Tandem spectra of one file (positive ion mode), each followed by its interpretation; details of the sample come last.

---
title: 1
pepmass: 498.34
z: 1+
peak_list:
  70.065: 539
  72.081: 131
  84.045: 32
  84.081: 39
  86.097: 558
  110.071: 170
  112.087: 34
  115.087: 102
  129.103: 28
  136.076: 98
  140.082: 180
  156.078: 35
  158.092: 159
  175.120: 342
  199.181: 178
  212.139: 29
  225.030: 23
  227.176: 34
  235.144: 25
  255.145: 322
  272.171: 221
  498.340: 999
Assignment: Low-mass fragments fit 158.092 C6H12N3O2+, 140.082 C6H10N3O+, 136.076 C8H10NO+, 115.087 C5H11N2O+, 110.071 C5H8N3+, 86.097 C5H12N+, 84.081 C5H10N+, 84.045 C4H6NO+, 72.081 C4H10N+, 70.065 C4H8N+. Eluted at 38 s.

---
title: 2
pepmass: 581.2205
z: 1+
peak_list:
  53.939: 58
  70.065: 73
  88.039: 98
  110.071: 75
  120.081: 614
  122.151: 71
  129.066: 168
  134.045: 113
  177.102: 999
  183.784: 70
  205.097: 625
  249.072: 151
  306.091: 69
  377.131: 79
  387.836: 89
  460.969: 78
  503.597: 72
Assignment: Low-mass fragments fit 129.066 C5H9N2O2+, 120.081 C8H10N+, 110.071 C5H8N3+, 88.039 C3H6NO2+, 70.065 C4H8N+. Eluted at 47 s.

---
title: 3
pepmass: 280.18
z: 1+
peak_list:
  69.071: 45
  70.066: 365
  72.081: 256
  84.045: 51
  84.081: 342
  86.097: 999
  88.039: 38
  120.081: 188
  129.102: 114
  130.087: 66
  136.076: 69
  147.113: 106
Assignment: Low-mass fragments fit 147.113 C6H15N2O2+, 130.087 C6H12NO2+, 120.081 C8H10N+, 86.097 C5H12N+, 84.081 C5H10N+, 72.081 C4H10N+, 70.066 C4H8N+. Eluted at 65 s.

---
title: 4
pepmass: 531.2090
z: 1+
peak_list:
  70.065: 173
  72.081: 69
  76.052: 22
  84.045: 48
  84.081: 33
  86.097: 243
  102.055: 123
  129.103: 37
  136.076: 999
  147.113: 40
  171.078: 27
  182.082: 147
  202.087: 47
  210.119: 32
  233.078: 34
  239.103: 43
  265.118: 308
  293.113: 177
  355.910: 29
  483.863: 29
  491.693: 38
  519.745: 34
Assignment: Low-mass fragments fit 136.076 C8H10NO+, 102.055 C4H8NO2+, 86.097 C5H12N+, 72.081 C4H10N+, 70.065 C4H8N+. Eluted at 76 s.

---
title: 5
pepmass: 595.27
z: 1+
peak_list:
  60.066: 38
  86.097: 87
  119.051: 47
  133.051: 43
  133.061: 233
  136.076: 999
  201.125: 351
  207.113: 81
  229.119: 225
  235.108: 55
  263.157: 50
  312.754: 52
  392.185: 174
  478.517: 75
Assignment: Low-mass fragments fit 136.076 C8H10NO+, 86.097 C5H12N+. Eluted at 81 s.

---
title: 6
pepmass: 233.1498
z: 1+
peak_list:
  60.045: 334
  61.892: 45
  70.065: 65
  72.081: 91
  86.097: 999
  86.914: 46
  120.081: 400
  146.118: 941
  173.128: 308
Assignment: Low-mass fragments fit 146.118 C7H16NO2+, 86.097 C5H12N+, 72.081 C4H10N+, 70.065 C4H8N+, 60.045 C2H6NO+. Eluted at 91 s.

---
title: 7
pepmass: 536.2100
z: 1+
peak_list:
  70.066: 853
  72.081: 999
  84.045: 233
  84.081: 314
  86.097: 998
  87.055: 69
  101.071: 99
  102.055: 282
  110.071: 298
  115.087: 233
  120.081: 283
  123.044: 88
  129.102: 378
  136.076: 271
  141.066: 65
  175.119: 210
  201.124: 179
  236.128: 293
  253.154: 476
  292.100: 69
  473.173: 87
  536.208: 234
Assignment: Low-mass fragments fit 141.066 C6H9N2O2+, 136.076 C8H10NO+, 129.102 C6H13N2O+, 123.044 C7H7O2+, 120.081 C8H10N+, 115.087 C5H11N2O+, 110.071 C5H8N3+, 102.055 C4H8NO2+, 101.071 C4H9N2O+, 87.055 C3H7N2O+, 86.097 C5H12N+, 84.081 C5H10N+, 84.045 C4H6NO+, 72.081 C4H10N+, 70.066 C4H8N+. Eluted at 136 s.

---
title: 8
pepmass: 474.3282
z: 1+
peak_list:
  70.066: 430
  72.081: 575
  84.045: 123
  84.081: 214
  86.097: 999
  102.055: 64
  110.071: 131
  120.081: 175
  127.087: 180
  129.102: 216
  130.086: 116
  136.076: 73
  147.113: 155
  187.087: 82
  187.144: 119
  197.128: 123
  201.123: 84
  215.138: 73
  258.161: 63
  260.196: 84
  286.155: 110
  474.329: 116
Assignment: Low-mass fragments fit 147.113 C6H15N2O2+, 136.076 C8H10NO+, 130.086 C6H12NO2+, 129.102 C6H13N2O+, 127.087 C6H11N2O+, 120.081 C8H10N+, 110.071 C5H8N3+, 102.055 C4H8NO2+, 86.097 C5H12N+, 84.081 C5H10N+, 84.045 C4H6NO+, 72.081 C4H10N+, 70.066 C4H8N+. Eluted at 171 s.

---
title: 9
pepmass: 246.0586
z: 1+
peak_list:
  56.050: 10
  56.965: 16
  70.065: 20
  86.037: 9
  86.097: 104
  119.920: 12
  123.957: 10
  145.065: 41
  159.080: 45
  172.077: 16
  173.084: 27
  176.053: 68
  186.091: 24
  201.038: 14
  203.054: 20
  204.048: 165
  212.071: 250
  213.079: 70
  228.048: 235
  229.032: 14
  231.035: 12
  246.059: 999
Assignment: Unassigned. Eluted at 228 s.

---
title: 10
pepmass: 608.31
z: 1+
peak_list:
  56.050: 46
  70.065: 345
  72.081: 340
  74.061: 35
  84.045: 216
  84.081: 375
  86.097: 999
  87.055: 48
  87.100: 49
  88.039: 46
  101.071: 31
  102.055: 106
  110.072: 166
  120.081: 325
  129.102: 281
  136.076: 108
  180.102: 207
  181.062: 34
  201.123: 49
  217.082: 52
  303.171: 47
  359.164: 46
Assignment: Low-mass fragments fit 136.076 C8H10NO+, 129.102 C6H13N2O+, 120.081 C8H10N+, 102.055 C4H8NO2+, 86.097 C5H12N+, 84.081 C5H10N+, 84.045 C4H6NO+, 72.081 C4H10N+, 70.065 C4H8N+. Eluted at 243 s.

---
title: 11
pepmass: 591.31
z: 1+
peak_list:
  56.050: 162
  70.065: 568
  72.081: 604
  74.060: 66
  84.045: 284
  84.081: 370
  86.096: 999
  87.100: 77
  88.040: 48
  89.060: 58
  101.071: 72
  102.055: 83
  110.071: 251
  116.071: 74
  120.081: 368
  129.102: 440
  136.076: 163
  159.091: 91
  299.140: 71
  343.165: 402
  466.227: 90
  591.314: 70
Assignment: Low-mass fragments fit 159.091 C10H11N2+, 120.081 C8H10N+, 116.071 C5H10NO2+, 110.071 C5H8N3+, 102.055 C4H8NO2+, 101.071 C4H9N2O+, 89.060 C4H9O2+, 86.096 C5H12N+, 84.081 C5H10N+, 84.045 C4H6NO+, 74.060 C3H8NO+, 72.081 C4H10N+, 70.065 C4H8N+, 56.050 C3H6N+. Eluted at 244 s.

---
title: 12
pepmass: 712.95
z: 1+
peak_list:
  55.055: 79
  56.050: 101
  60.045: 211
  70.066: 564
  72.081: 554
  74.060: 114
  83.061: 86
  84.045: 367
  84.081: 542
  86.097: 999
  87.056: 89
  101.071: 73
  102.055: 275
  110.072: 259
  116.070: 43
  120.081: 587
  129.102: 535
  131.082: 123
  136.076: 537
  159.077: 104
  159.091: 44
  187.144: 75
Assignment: Low-mass fragments fit 159.077 C6H11N2O3+, 136.076 C8H10NO+, 131.082 C5H11N2O2+, 129.102 C6H13N2O+, 120.081 C8H10N+, 110.072 C5H8N3+, 102.055 C4H8NO2+, 101.071 C4H9N2O+, 87.056 C3H7N2O+, 86.097 C5H12N+, 84.081 C5H10N+, 84.045 C4H6NO+, 83.061 C4H7N2+, 74.060 C3H8NO+, 72.081 C4H10N+, 70.066 C4H8N+, 60.045 C2H6NO+, 56.050 C3H6N+, 55.055 C4H7+. Eluted at 250 s.

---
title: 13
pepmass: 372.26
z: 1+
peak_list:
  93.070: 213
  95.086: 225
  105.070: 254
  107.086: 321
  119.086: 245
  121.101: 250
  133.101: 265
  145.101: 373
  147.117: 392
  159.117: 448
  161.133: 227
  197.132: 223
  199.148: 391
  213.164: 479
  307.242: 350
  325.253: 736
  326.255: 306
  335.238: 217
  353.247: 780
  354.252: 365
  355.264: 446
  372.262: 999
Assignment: Tentative composition C24H35O3+. The selected precursor is its M+1 isotope peak. Estimated probability 0.61. Eluted at 253 s.

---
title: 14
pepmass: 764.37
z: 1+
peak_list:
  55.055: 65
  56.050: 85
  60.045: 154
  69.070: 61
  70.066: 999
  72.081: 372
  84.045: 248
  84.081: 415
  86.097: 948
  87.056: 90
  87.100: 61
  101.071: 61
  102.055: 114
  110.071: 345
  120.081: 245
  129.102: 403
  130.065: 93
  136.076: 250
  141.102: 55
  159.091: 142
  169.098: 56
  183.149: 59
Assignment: Low-mass fragments fit 169.098 C8H13N2O2+, 159.091 C10H11N2+, 136.076 C8H10NO+, 130.065 C9H8N+, 129.102 C6H13N2O+, 120.081 C8H10N+, 110.071 C5H8N3+, 102.055 C4H8NO2+, 101.071 C4H9N2O+, 87.056 C3H7N2O+, 86.097 C5H12N+, 84.081 C5H10N+, 84.045 C4H6NO+, 72.081 C4H10N+, 70.066 C4H8N+, 69.070 C5H9+, 60.045 C2H6NO+, 56.050 C3H6N+, 55.055 C4H7+. Eluted at 273 s.

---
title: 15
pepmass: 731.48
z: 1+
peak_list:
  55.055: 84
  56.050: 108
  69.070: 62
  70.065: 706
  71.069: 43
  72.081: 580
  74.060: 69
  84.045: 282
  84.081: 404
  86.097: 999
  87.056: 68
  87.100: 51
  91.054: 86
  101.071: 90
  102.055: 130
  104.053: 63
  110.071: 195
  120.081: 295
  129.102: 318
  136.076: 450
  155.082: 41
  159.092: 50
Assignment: Low-mass fragments fit 136.076 C8H10NO+, 129.102 C6H13N2O+, 120.081 C8H10N+, 110.071 C5H8N3+, 102.055 C4H8NO2+, 101.071 C4H9N2O+, 91.054 C7H7+, 87.056 C3H7N2O+, 86.097 C5H12N+, 84.081 C5H10N+, 84.045 C4H6NO+, 74.060 C3H8NO+, 72.081 C4H10N+, 70.065 C4H8N+, 69.070 C5H9+, 56.050 C3H6N+, 55.055 C4H7+. Eluted at 284 s.

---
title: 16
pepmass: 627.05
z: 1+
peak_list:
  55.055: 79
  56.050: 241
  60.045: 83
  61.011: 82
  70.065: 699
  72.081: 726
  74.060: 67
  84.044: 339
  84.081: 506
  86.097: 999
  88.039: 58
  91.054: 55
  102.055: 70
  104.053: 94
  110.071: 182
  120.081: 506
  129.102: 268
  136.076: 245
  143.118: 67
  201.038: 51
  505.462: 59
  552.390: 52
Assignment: Low-mass fragments fit 136.076 C8H10NO+, 120.081 C8H10N+, 110.071 C5H8N3+, 102.055 C4H8NO2+, 91.054 C7H7+, 88.039 C3H6NO2+, 86.097 C5H12N+, 84.081 C5H10N+, 84.044 C4H6NO+, 74.060 C3H8NO+, 72.081 C4H10N+, 70.065 C4H8N+, 60.045 C2H6NO+, 56.050 C3H6N+, 55.055 C4H7+. Eluted at 311 s.

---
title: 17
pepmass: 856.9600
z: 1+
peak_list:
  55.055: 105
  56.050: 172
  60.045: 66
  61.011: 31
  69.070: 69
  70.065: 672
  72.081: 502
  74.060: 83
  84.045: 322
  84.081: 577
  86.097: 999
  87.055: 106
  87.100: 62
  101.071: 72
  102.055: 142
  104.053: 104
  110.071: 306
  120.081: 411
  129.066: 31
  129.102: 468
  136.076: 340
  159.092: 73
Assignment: Low-mass fragments fit 159.092 C10H11N2+, 136.076 C8H10NO+, 129.102 C6H13N2O+, 120.081 C8H10N+, 110.071 C5H8N3+, 102.055 C4H8NO2+, 101.071 C4H9N2O+, 87.055 C3H7N2O+, 86.097 C5H12N+, 84.081 C5H10N+, 84.045 C4H6NO+, 74.060 C3H8NO+, 72.081 C4H10N+, 70.065 C4H8N+, 69.070 C5H9+, 60.045 C2H6NO+, 56.050 C3H6N+, 55.055 C4H7+. Eluted at 321 s.

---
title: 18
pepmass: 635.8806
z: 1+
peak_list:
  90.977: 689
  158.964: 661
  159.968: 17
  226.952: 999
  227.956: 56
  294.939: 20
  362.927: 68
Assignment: Reads as inorganic or metal-containing ion. Estimated probability 0.80. Eluted at 708 s.

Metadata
Source: Mus musculus
Instrument: Q Exactive
This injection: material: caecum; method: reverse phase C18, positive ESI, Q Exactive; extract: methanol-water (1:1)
Project: ABX 3D Mouse Plates 1-16
